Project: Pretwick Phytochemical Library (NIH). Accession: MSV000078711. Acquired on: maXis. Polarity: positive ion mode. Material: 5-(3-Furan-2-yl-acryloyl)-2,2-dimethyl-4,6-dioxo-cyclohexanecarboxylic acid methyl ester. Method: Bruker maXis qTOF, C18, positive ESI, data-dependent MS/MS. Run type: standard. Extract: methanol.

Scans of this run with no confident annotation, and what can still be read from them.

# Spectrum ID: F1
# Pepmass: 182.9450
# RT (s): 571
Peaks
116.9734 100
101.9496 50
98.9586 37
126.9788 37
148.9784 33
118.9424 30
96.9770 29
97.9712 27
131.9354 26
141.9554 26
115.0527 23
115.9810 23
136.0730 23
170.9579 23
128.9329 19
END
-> Likely inorganic or metal-containing ion. Confidence 0.65.

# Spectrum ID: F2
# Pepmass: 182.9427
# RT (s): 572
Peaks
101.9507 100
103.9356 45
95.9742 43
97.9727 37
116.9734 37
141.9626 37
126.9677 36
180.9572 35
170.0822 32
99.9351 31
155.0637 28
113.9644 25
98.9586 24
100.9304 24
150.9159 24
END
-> Likely inorganic or metal-containing ion. Confidence 0.65.

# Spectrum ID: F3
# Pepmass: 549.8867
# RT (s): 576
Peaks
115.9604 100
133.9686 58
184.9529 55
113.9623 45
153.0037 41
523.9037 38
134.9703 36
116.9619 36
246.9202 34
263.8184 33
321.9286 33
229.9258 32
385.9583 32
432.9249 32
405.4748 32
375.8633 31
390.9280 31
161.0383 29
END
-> Likely inorganic or metal-containing ion. Confidence 0.65.

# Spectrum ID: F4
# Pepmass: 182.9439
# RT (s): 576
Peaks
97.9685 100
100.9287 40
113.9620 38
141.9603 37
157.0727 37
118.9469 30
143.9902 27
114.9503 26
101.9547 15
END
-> Likely inorganic or metal-containing ion. Confidence 0.65.

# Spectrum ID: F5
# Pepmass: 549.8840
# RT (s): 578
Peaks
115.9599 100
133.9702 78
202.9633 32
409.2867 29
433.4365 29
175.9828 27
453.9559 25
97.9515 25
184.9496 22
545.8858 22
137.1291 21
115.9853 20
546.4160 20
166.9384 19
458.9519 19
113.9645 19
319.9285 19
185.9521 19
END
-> Likely inorganic or metal-containing ion. Confidence 0.65.

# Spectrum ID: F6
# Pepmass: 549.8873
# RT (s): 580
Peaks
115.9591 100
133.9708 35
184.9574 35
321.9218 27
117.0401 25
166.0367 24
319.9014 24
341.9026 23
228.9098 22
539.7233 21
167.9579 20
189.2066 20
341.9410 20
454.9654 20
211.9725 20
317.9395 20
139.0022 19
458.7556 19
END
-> Likely inorganic or metal-containing ion. Confidence 0.65.

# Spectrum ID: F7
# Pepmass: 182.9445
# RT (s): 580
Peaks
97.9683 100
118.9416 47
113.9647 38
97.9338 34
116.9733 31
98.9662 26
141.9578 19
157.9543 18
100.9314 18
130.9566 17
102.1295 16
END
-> Likely inorganic or metal-containing ion. Confidence 0.65.

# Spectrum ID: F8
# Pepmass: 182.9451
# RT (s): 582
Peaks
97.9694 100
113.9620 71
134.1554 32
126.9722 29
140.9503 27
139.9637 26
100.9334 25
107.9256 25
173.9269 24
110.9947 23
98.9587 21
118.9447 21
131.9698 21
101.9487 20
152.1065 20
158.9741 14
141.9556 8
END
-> Likely inorganic or metal-containing ion. Confidence 0.65.

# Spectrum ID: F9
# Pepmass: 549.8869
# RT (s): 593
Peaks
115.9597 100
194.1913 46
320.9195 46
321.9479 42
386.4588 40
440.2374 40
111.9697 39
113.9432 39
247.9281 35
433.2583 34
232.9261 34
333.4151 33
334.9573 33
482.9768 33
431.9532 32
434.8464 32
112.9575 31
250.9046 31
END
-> Likely inorganic or metal-containing ion. Confidence 0.65.
